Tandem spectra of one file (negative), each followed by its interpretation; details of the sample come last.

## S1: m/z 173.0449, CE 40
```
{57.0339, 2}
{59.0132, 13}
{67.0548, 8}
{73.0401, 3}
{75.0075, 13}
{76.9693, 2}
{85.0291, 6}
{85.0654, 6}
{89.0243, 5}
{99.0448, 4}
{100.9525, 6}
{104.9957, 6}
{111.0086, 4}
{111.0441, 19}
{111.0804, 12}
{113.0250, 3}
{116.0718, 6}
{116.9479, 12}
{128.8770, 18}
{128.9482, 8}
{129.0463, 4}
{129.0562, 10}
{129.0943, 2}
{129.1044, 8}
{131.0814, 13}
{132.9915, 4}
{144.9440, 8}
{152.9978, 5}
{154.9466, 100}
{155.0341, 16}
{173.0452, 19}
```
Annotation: Ion formula probably C7H9O5-. Much of the strong signal is not assigned to this ion. The spectrum may be mixed. Retention time: 3.6 min.

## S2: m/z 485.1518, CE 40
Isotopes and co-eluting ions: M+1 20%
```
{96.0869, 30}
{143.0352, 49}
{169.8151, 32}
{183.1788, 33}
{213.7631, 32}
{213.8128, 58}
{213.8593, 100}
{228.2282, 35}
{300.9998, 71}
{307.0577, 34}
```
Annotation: Ion formula probably C18H29O15-. A better scan would help confirm this. Much of the strong signal is not assigned to this ion. Retention time: 3.6 min.

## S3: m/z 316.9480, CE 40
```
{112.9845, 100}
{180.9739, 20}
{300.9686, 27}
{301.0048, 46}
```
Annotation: Likely inorganic or metal-containing ion. (p = 0.65) The spectrum may be mixed. Retention time: 3.6 min.

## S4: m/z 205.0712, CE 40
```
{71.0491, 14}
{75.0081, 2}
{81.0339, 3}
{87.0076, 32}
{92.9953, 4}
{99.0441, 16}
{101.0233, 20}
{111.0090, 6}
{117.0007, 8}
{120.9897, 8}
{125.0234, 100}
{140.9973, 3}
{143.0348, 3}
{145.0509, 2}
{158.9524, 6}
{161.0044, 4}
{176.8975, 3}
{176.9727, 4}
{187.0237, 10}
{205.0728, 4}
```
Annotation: Ion formula probably C8H13O6-. (p = 0.60) The spectrum may be mixed. Retention time: 3.6 min.
Assigned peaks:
- 71.0491: C4H7O- loss of C4H6O5
- 87.0076: C3H3O3- loss of C5H10O3
- 99.0441: C5H7O2- loss of C3H6O4
- 101.0233: C4H5O3- loss of C4H8O3
- 111.0090: C5H3O3- loss of C3H10O3
- 125.0234: C6H5O3- loss of C2H8O3
- 205.0728: precursor

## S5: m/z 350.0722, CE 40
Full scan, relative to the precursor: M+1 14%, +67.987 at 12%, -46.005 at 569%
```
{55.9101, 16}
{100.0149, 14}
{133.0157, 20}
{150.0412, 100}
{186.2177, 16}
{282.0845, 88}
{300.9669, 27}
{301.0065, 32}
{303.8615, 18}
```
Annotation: Ion formula probably C11H13N5NaO7-. Another ion of the same compound would help confirm this. Retention time: 3.5 min.

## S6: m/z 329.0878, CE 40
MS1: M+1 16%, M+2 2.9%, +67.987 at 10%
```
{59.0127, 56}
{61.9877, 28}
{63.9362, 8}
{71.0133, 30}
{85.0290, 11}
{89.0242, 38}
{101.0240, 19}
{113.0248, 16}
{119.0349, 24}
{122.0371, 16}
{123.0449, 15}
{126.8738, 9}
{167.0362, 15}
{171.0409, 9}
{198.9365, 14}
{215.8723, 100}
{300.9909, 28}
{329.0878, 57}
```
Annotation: Unknown. Retention time: 3.6 min.

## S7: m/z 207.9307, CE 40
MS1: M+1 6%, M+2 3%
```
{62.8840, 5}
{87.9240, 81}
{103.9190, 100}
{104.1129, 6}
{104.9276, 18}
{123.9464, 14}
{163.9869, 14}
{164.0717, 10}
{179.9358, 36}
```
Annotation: Likely inorganic or metal-containing ion. (p = 0.80). Retention time: 3.5 min.

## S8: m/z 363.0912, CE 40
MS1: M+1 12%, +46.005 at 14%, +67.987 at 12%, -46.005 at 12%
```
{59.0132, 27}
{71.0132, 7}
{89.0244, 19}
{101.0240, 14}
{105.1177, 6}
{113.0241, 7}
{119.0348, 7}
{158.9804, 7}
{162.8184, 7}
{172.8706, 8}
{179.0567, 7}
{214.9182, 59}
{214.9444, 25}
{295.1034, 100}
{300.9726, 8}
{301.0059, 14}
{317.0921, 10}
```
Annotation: Ion formula C12H20NaO11-; adduct and structure open. Another ion of the same compound would help confirm this. Retention time: 3.6 min.

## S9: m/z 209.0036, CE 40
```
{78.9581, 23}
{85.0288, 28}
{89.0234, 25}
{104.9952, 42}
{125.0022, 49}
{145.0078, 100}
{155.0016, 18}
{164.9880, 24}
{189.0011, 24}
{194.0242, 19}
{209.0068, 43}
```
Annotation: Likely formula C5H4F6O2 ([M-H]-, ion C5H3F6O2-). The spectrum may be mixed. Retention time: 3.6 min.

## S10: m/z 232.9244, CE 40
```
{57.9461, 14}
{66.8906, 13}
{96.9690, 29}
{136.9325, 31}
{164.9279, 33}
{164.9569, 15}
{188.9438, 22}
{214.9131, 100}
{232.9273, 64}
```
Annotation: Likely inorganic or metal-containing ion. (p = 0.80) The spectrum may be mixed. Retention time: 3.5 min.

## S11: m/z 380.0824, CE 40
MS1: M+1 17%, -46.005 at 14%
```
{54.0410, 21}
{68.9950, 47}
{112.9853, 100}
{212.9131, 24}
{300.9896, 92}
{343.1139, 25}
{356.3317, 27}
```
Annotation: Ion formula probably C12H15N5NaO8-. Another ion of the same compound would help confirm this. Retention time: 3.6 min.

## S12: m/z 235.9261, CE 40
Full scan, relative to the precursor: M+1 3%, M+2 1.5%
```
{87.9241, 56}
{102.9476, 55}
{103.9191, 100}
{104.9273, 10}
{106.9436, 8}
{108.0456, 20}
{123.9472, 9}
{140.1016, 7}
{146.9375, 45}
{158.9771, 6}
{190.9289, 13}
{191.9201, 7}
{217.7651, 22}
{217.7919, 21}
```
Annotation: Likely inorganic or metal-containing ion. (p = 0.80). Retention time: 3.6 min.

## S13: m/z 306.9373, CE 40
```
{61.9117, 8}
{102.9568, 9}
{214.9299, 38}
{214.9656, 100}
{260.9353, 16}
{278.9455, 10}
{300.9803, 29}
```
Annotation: Likely inorganic or metal-containing ion. (p = 0.65) The spectrum may be mixed. Retention time: 3.5 min.

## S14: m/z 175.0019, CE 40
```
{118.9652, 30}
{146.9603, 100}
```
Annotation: Likely inorganic or metal-containing ion. (p = 0.80) The spectrum may be mixed. Retention time: 3.6 min.

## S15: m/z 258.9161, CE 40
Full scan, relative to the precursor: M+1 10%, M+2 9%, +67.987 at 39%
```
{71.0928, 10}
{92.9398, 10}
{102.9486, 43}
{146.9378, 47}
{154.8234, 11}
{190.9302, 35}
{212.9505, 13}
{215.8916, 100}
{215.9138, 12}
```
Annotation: Likely inorganic or metal-containing ion. A better scan would help confirm this. (p = 0.78). Retention time: 3.6 min.

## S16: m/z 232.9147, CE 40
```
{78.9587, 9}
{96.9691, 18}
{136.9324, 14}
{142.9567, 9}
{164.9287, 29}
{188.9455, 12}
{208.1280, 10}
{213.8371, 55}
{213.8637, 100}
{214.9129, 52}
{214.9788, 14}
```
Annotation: Likely inorganic or metal-containing ion. (p = 0.65) The spectrum may be mixed. Retention time: 3.6 min.

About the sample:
Species: Triticum aestivum
Acquired on: Thermo Q Exactive HF-X Orbitrap
Preparation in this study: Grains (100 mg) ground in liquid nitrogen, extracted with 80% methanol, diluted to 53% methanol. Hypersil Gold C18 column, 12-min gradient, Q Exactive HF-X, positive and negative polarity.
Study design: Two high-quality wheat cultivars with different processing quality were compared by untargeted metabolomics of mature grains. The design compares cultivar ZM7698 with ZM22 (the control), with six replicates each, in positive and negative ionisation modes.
Material: grain
Extract: 80% methanol
Method: negative polarity, C18
Strain: Zhoumai 22
Data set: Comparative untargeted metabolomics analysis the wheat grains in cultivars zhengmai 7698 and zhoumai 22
